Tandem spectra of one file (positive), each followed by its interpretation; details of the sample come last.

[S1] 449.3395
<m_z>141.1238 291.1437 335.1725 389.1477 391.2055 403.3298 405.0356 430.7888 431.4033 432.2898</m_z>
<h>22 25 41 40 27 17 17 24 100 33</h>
Ion formula probably C26H45N2O4+. A better scan would help confirm this. Much of the strong signal is not assigned to this ion. tR 33.7 min.

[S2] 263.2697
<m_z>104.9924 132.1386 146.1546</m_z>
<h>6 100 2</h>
<annotation>"" "C7H18NO+" ""</annotation>
Ion formula probably C14H35N2O2+. Estimated probability 0.74. tR 33.7 min.

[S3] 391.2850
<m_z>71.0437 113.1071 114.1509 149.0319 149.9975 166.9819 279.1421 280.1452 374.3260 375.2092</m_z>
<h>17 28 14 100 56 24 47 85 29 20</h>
Composition C24H39O4+; not identified further. A better scan would help confirm this. Much of the strong signal is not assigned to this ion. tR 33.7 min.

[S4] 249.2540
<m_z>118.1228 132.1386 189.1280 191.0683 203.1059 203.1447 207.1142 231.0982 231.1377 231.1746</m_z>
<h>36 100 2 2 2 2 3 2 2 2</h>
Small ions: 132.1386 C7H18NO+, 118.1228 C6H16NO+. tR 33.8 min.

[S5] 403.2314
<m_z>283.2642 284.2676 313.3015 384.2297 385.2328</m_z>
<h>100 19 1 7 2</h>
Ion formula probably C20H35O8+. A better scan would help confirm this. Estimated probability 0.55. tR 33.8 min.

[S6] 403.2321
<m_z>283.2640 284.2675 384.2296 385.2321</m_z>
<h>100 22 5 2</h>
Ion formula probably C20H35O8+. A better scan would help confirm this. Estimated probability 0.58. tR 33.9 min.

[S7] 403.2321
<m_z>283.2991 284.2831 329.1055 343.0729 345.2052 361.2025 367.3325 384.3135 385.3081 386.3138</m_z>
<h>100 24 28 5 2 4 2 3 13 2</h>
Ion formula probably C20H35O8+. A better scan would help confirm this. Much of the strong signal is not assigned to this ion. tR 34.0 min.

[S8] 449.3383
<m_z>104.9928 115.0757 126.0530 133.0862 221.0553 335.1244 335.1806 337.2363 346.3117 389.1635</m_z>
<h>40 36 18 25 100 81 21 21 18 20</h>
Ion formula probably C26H45N2O4+. tR 34.0 min.

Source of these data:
Species: Homo sapiens
Mass spectrometer: LTQ Velos ETD
Study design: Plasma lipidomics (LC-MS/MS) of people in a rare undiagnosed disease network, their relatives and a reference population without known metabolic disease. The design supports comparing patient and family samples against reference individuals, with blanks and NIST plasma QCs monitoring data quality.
Material: blood plasma
Method: LC-MS/MS lipidomics positive mode
Clinical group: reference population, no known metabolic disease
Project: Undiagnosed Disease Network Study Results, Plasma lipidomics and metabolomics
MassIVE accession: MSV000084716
